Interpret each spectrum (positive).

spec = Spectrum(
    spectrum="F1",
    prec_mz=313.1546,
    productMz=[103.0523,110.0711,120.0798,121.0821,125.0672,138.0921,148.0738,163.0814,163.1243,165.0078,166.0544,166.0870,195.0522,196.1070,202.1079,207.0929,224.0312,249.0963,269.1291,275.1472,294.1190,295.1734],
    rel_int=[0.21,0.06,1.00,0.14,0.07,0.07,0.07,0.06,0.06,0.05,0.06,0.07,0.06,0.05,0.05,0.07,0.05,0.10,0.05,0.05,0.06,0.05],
    ann=["","","C8H10N+","","","","","","","","","","","","","","","","","","",""]
)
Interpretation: Tentatively Phe-Phe, NC(Cc1ccccc1)C(=O)NC(Cc1ccccc1)C(=O)O or a related isomer (C18H20N2O3, [M+H]+). Likely class: Carboxylic acids and derivatives. (p = 0.56). Eluted at 228 s.
Ranked candidates for C18H20N2O3 [M+H]+: Phe-Phe, NC(Cc1ccccc1)C(=O)NC(Cc1ccccc1)C(=O)O 56% | Cc1ccc(NC(=O)NC(Cc2ccccc2)C(=O)O)cc1C 4% | other 40%

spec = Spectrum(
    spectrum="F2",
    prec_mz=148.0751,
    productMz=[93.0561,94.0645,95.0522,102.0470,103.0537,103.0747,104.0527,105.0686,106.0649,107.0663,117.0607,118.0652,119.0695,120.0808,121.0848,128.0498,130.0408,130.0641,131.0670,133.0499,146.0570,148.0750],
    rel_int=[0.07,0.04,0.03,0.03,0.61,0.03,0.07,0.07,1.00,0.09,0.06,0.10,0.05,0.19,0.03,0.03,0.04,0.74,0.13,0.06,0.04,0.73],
    ann=["","C6H8N+ (C3H2O lost)","","","C8H7+ (CH3NO lost)","","","C8H9+ (HNCO lost)","C7H8N+ (C2H2O lost)","","","C8H8N+ (CH2O lost)","","C8H10N+ (CO lost)","","","","C9H8N+ (H2O lost)","","","","precursor"]
)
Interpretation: [M+H]+ of C9H9NO, probably O=C1CCc2ccccc2N1. (p = 0.73). Eluted at 229 s.
Ranked candidates for C9H9NO [M+H]+: O=C1CCc2ccccc2N1 73% | 1,4-dihydroquinolin-3-ol, OC1=CNc2ccccc2C1 5% | other 22%

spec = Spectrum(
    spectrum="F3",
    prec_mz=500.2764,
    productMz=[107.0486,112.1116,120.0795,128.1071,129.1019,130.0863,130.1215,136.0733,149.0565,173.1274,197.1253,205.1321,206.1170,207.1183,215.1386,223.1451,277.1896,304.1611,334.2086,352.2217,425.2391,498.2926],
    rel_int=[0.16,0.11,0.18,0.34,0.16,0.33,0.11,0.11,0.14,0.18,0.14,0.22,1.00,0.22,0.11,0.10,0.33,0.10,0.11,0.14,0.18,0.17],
    ann=["C7H7O+","C7H14N+","C8H10N+","C7H14NO+","C6H13N2O+","C6H12NO2+","C7H16NO+","","","C8H17N2O2+","","C12H17N2O+","C12H16NO2+","","C10H19N2O3+","","C16H25N2O2+","","","C18H30N3O4+","",""]
)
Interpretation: Likely formula C27H37N3O6 ([M+H]+, ion C27H38N3O6+). (p = 0.78). Eluted at 231 s.
Ranked candidates for C27H37N3O6 [M+H]+: O=C(CO)NCCCCN(CCCNC(=O)CCc1ccc(O)cc1)C(=O)CCc1ccc(O)cc1 (in silico) 15% | other 85%

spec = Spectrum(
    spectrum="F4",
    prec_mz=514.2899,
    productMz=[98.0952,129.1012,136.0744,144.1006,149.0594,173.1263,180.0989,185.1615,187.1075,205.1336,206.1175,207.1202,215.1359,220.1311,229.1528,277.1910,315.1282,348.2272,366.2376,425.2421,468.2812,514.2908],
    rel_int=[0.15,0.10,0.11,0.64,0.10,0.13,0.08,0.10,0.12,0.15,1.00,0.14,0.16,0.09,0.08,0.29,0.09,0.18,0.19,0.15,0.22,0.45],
    ann=["C6H12N+","C6H13N2O+","C8H10NO+","C7H14NO2+","C9H9O2+","","","","C8H15N2O3+","","C12H16NO2+","","","","C11H21N2O3+","","","C19H30N3O3+","C19H32N3O4+","C25H33N2O4+ (C3H7NO2 lost)","","precursor"]
)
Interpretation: Tentative composition C28H40N3O6+. (p = 0.59). Eluted at 233 s.

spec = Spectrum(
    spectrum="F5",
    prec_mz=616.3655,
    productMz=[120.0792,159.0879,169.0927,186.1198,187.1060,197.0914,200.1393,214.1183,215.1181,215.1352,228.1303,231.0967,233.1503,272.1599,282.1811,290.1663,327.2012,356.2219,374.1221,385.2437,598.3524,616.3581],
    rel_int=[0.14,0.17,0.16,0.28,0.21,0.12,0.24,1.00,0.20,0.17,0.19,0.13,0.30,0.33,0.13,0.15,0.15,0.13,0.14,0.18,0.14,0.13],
    ann=["C8H10N+","","","","C8H15N2O3+","C9H13N2O3+","C9H18N3O2+","C9H16N3O3+","","","","C9H15N2O5+","C11H17N6+","","C16H26O4+•","","C15H27N4O4+","","","C18H33N4O5+","C27H48N7O8+ (H2O lost)","precursor"]
)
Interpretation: Tentative composition C27H50N7O9+. (p = 0.53). Eluted at 238 s.

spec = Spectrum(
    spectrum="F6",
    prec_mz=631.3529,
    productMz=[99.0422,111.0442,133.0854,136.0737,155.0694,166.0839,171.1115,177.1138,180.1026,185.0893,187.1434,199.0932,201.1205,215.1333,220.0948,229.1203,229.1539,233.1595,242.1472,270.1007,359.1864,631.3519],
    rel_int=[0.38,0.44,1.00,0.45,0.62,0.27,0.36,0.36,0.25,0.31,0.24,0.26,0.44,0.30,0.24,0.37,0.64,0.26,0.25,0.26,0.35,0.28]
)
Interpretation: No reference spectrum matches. No formula scored well. Small ions: 171.1115 C8H15N2O2+, 155.0694 C8H11O3+, 133.0854 C6H13O3+. Commonly read as 133.0854 (polyethylene glycol unit), though other structures fit. Eluted at 242 s.

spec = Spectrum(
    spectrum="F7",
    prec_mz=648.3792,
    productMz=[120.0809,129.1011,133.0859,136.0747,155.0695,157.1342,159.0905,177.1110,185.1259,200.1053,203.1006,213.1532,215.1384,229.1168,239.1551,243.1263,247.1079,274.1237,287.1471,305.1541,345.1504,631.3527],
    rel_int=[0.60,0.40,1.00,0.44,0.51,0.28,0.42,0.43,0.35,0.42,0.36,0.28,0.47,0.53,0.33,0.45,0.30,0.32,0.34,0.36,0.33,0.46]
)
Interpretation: Tentative composition C28H58NO15+. This scan alone may not settle the call. Eluted at 243 s.

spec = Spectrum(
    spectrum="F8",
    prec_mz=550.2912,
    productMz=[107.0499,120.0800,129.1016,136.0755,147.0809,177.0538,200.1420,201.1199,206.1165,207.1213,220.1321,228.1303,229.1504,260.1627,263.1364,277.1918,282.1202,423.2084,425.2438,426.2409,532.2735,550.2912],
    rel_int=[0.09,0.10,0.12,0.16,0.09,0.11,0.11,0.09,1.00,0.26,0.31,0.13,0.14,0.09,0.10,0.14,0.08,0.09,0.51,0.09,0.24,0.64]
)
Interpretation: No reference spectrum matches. No formula scored well. Small ions: 136.0755 C8H10NO+, 129.1016 C6H13N2O+, 120.0800 C8H10N+. Commonly read as 136.0755 (tyrosine immonium), though other structures fit. Eluted at 243 s.

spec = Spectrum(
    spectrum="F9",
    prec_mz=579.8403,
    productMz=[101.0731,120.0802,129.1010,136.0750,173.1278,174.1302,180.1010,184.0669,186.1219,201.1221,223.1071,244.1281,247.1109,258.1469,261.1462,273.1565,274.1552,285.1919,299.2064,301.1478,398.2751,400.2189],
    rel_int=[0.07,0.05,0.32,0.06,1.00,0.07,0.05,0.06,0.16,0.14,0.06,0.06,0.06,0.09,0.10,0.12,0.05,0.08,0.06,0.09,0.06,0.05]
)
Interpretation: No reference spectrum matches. No formula scored well. Small ions: 173.1278 C8H17N2O2+, 136.0750 C8H10NO+. Eluted at 246 s.

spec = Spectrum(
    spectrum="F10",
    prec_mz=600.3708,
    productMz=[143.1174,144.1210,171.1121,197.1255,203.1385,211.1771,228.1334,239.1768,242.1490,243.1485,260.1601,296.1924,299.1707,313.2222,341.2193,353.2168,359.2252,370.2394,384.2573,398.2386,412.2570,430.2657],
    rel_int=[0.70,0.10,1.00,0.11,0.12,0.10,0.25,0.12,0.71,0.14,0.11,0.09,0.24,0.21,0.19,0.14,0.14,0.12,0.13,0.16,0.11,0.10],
    ann=["C7H15N2O+","","C8H15N2O2+","C8H15N5O+•","C9H19N2O3+","","C10H18N3O3+","","C11H20N3O3+","C15H19N2O+","","","C13H23N4O4+","C15H29N4O3+","","C17H29N4O4+","C14H29N7O4+•","C12H32N7O6+","C17H38NO8+","C18H32N5O5+","C24H34N3O3+","C21H38N2O7+•"]
)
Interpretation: Likely formula C27H49N7O8 ([M+H]+, ion C27H50N7O8+). (p = 0.90). Eluted at 246 s.

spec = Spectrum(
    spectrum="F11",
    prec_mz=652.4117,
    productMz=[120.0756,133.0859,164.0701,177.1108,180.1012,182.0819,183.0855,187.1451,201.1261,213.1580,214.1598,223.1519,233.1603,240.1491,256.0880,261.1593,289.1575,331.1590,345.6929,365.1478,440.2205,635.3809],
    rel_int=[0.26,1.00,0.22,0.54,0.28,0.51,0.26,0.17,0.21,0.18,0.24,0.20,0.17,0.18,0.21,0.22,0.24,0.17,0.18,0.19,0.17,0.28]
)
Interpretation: Tentative composition C28H62NO15+. This scan alone may not settle the call. Eluted at 251 s.

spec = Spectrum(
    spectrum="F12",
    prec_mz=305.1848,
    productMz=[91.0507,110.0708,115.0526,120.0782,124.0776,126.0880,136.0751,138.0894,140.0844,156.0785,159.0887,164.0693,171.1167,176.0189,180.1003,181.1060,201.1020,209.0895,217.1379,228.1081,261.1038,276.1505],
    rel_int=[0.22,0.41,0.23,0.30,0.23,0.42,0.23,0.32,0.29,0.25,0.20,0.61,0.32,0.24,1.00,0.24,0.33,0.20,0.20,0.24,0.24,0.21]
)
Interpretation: Tentative composition C17H25N2O3+. This scan alone may not settle the call. Eluted at 254 s.

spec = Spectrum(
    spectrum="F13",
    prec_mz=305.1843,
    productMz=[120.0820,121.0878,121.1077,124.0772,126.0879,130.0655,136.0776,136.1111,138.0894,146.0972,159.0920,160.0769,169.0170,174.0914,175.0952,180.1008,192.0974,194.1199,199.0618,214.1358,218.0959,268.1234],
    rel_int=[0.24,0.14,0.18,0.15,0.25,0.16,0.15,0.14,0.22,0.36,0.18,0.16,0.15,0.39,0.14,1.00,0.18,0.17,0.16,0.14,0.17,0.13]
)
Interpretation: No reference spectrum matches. No formula scored well. Small ions: 136.1111 C9H14N+. Eluted at 258 s.

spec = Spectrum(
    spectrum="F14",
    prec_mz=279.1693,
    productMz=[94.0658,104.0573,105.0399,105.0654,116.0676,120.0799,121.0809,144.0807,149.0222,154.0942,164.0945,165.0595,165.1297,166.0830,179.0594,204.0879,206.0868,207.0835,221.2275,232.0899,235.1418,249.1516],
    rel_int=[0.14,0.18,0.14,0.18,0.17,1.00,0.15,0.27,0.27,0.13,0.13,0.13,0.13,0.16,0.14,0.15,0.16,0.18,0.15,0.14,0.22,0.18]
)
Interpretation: Ion formula C15H23N2O3+; adduct and structure open. This scan alone may not settle the call. Eluted at 258 s.

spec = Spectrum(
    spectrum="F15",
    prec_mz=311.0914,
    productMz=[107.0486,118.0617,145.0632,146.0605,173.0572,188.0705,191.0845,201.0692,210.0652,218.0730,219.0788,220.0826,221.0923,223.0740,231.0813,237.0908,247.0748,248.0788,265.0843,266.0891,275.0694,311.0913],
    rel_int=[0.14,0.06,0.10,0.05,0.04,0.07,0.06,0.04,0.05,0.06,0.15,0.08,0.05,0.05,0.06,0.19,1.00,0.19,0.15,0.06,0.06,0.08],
    ann=["C7H7O+","","C10H9O+","","","","C15H11+","C16H9+","","","C16H11O+ (C2H4O4 lost)","","","C15H11O2+ (C3H4O3 lost)","","C16H13O2+ (C2H2O3 lost)","C17H11O2+ (CH2O2 + H2O lost)","","C17H13O3+ (CH2O2 lost)","","C18H11O3+ (2 H2O lost)","precursor"]
)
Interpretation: Likely formula C18H14O5 ([M+H]+, ion C18H15O5+). (p = 0.85). Eluted at 262 s.

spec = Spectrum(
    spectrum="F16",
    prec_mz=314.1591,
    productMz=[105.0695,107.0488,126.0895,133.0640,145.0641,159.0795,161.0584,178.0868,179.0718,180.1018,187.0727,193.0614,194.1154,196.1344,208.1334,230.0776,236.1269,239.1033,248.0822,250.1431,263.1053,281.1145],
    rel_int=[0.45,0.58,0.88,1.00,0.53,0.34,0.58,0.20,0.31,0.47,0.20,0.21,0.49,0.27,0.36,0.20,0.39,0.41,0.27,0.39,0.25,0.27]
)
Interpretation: Ion formula C15H24NO6+; adduct and structure open. Eluted at 267 s.

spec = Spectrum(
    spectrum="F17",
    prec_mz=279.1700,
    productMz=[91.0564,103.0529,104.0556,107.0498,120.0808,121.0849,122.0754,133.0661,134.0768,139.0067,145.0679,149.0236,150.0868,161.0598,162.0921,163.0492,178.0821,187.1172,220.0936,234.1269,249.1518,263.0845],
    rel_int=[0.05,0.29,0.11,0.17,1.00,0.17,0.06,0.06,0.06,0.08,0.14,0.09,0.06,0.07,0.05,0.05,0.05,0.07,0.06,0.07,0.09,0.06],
    ann=["","C8H7+","","","C8H10N+","","","","","","","","","C10H9O2+","","C8H7N2O2+","","","","","",""]
)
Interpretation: Tentatively Phenylalanylisoleucine, CCC(C)C(NC(=O)C(N)Cc1ccccc1)C(=O)O or a related isomer (C15H22N2O3, [M+H]+). Likely class: Carboxylic acids and derivatives. (p = 0.56). Eluted at 269 s.

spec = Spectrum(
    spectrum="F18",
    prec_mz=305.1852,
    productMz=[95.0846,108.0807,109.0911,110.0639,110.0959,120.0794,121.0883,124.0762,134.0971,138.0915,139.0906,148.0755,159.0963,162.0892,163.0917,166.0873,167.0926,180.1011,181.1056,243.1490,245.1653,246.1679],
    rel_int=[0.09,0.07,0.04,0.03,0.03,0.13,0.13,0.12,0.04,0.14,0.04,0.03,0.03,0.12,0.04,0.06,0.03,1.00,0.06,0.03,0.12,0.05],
    ann=["C7H11+","C7H10N+","","","","C8H10N+","C8H11N+•","","","C8H12NO+","","","","","","","","C10H14NO2+","","","",""]
)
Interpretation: Ion formula C17H25N2O3+; adduct and structure open. This scan alone may not settle the call. (p = 0.96). Eluted at 270 s.

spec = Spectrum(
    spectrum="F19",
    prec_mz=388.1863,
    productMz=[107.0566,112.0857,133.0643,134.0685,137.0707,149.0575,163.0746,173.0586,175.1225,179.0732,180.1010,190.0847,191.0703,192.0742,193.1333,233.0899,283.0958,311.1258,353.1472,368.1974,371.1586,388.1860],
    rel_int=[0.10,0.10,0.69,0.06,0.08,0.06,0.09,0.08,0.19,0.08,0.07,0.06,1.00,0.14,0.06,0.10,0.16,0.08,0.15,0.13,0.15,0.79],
    ann=["","C5H10N3+","C9H9O+","","C7H9N2O+","","C10H11O2+","C11H9O2+","C11H15N2+","","C10H14NO2+","C11H12NO2+","C11H11O3+","","C11H17N2O+","","C17H15O4+","C19H19O4+ (CH7N3O lost)","C20H21N2O4+ (H2O + NH3 lost)","","C20H23N2O5+ (NH3 lost)","precursor"]
)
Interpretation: Likely formula C20H25N3O5 ([M+H]+, ion C20H26N3O5+). (p = 0.81). Eluted at 271 s.

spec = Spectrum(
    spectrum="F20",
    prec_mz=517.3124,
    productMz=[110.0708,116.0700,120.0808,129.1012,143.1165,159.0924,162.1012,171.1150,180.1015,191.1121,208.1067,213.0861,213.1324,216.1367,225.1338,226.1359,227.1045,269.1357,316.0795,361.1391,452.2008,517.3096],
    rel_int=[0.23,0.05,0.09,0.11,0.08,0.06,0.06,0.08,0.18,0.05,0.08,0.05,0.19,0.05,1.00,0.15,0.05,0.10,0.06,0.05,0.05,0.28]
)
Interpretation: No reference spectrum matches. No formula scored well. Small ions: 129.1012 C6H13N2O+, 110.0708 C5H8N3+. Commonly read as 110.0708 (histidine immonium), though other structures fit. Eluted at 273 s.

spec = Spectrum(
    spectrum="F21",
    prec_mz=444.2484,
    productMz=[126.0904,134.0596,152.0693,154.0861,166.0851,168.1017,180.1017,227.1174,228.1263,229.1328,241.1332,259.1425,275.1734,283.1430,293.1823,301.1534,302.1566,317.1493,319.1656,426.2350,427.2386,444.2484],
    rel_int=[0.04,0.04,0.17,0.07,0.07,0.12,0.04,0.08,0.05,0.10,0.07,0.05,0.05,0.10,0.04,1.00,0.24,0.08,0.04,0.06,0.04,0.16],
    ann=["","C8H8NO+","C8H10NO2+","C8H12NO2+","C9H12NO2+","C9H14NO2+","","C14H15N2O+","","C14H17N2O+","C15H17N2O+","C15H19N2O2+","C16H23N2O2+","C17H19N2O2+","","C17H21N2O3+","","","","","","precursor"]
)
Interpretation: Likely formula C24H33N3O5 ([M+H]+, ion C24H34N3O5+). Likely class: Tetrapyrroles and derivatives. (p = 0.89). Eluted at 278 s.

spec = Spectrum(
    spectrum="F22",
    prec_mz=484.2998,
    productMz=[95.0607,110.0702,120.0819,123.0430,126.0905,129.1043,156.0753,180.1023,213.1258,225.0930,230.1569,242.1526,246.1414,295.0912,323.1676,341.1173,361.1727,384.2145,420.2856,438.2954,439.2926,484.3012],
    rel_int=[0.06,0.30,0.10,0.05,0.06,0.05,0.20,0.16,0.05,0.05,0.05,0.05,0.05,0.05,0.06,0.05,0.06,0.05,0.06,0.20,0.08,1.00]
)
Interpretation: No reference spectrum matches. No formula scored well. Small ions: 126.0905 C7H12NO+, 123.0430 C7H7O2+. Eluted at 282 s.

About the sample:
The study covers: Homo sapiens, Rattus norvegicus
Instrument: maXis
Preparation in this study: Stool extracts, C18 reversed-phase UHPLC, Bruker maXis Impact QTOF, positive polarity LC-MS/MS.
Material: stool
Method: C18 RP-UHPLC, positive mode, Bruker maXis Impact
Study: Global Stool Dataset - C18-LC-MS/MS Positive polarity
Keywords: Stool
